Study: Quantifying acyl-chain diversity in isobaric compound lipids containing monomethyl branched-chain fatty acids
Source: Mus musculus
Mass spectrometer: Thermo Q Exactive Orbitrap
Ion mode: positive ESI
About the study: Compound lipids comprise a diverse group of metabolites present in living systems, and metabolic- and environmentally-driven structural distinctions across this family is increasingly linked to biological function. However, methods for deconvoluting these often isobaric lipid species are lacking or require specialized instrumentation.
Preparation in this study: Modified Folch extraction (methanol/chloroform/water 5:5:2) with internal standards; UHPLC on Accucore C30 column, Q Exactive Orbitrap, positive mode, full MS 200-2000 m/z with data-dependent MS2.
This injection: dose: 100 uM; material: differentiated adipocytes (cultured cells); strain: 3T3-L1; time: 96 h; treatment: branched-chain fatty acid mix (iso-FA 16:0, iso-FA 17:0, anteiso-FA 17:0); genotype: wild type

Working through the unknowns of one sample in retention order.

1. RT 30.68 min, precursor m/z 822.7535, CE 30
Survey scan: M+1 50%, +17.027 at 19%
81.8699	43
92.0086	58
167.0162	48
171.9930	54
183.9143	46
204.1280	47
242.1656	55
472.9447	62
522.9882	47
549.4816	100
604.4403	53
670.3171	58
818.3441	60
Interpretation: Ion formula probably C51H100NO6+. Much of the strong signal is not assigned to this ion.

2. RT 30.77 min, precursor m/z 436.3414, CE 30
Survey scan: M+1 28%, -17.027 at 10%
57.0699	9	C4H9+
71.0853	15	C5H11+
149.0229	100	C8H5O3+
167.0336	12	C8H7O4+
Interpretation: Ion C26H46NO4+, likely [M+NH4]+ of C26H42O4; structure open. Class: Benzene and substituted derivatives.
Chance of each structure for C26H42O4 [M+NH4]+: 0.11 Dinonyl phthalate, CCCCCCCCCOC(=O)c1ccccc1C(=O)OCCCCCCCCC | 0.05 Octyl decyl phthalate, CCCCCCCCCCOC(=O)c1ccccc1C(=O)OCCCCCCCC | 0.04 1-O-heptyl 2-O-undecyl benzene-1,2-dicarboxylate, CCCCCCCCCCCOC(=O)c1ccccc1C(=O)OCCCCCCC | 0.03 bis(2-ethylheptyl) benzene-1,2-dicarboxylate, CCCCCC(CC)COC(=O)c1ccccc1C(=O)OCC(CC)CCCCC | 0.77 none of these

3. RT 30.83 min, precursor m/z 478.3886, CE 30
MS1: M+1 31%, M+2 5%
88.1118	100	C5H14N+
Interpretation: Ion formula probably C29H52NO4+.

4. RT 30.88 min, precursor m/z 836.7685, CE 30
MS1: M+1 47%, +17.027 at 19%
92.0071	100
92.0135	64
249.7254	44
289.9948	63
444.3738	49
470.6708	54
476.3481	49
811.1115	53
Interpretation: Ion formula probably C52H102NO6+. This scan alone may not settle the call. Much of the strong signal is not assigned to this ion.

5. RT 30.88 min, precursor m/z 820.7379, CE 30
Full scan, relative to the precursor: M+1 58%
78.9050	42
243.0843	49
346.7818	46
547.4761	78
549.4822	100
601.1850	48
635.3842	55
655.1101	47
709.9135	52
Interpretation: Ion formula probably C51H98NO6+. Much of the strong signal is not assigned to this ion.

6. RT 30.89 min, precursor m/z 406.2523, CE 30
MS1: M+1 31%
91.0540	1	C7H7+
92.0111	1
119.0856	2	C9H11+
196.1115	2	C14H14N+
271.9283	1
391.2234	1
406.2512	100	precursor
Interpretation: [M+H]+ of C30H31N; best candidate, uncertain: diAMS, CC(C)(c1ccccc1)c1ccc(Nc2ccc(C(C)(C)c3ccccc3)cc2)cc1. Class: Benzene and substituted derivatives.
Chance of each structure for C30H31N [M+H]+: 0.68 diAMS, CC(C)(c1ccccc1)c1ccc(Nc2ccc(C(C)(C)c3ccccc3)cc2)cc1 | 0.32 none of these

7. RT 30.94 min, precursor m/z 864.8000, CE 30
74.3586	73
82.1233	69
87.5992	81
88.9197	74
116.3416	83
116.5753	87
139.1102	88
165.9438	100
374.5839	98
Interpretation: Ion formula probably C54H106NO6+. This scan alone may not settle the call. Much of the strong signal is not assigned to this ion.

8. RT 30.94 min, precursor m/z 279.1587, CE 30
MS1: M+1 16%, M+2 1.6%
57.0700	6	C4H9+
71.0853	6	C5H11+
149.0230	100	C8H5O3+ loss of C8H18O
167.0336	4
Interpretation: [M+H]+ of C16H22O4; best candidate, uncertain: MEHP, CCCCC(CC)COC(=O)c1ccccc1C(=O)O. Class: Benzene and substituted derivatives.
Chance of each structure for C16H22O4 [M+H]+: 0.66 MEHP, CCCCC(CC)COC(=O)c1ccccc1C(=O)O | 0.04 Octyl hydrogen phthalate, CCCCCCCCOC(=O)c1ccccc1C(=O)O | 0.30 none of these
